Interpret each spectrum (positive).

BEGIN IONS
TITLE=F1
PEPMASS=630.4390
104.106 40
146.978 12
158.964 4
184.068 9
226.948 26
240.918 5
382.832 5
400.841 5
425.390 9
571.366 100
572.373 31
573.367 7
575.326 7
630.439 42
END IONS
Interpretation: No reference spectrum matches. Formula: undetermined. Precursor loses C3H9N to 571.366. RT 568 s.

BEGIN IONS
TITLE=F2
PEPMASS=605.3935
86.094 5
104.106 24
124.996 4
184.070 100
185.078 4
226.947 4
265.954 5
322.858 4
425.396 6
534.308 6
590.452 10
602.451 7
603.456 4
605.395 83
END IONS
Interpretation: Tentative composition C30H58N2O8P+. A better scan would help confirm this. RT 561 s.

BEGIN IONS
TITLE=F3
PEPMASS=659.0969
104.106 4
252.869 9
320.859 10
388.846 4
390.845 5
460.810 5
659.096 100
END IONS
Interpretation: Likely inorganic or metal-containing ion. A better scan would help confirm this. Estimated probability 0.74. RT 582 s.

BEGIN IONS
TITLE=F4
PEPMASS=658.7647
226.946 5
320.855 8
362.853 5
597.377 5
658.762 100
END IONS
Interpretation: Likely inorganic or metal-containing ion. A better scan would help confirm this. Estimated probability 0.74. RT 584 s.

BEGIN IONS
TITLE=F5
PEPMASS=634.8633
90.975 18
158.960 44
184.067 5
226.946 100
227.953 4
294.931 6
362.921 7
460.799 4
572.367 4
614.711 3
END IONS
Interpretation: Likely inorganic or metal-containing ion. Estimated probability 0.80. RT 586 s.

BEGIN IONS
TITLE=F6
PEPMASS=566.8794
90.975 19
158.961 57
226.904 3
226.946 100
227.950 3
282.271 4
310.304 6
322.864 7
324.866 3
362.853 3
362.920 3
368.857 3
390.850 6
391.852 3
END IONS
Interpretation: Likely inorganic or metal-containing ion. Estimated probability 0.80. RT 578 s.

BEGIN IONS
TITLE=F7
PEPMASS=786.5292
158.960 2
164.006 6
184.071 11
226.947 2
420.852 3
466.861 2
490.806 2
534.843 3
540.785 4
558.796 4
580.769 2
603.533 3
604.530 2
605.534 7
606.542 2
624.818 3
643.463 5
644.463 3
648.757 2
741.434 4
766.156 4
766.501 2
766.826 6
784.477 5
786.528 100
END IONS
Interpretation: Tentative composition C42H77NO10P+. A better scan would help confirm this. RT 576 s.

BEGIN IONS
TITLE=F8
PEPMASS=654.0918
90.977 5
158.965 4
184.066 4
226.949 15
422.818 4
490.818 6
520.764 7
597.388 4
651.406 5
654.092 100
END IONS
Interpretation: Likely inorganic or metal-containing ion. A better scan would help confirm this. Estimated probability 0.70. RT 568 s.

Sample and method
Organism or sample type: Mus musculus
Instrument: impact
Preparation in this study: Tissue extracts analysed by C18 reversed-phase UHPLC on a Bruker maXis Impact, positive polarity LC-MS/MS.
Material: cervix
Treatment: GBS colonization
Method: C18 RP-UHPLC positive maXis Impact
Accession: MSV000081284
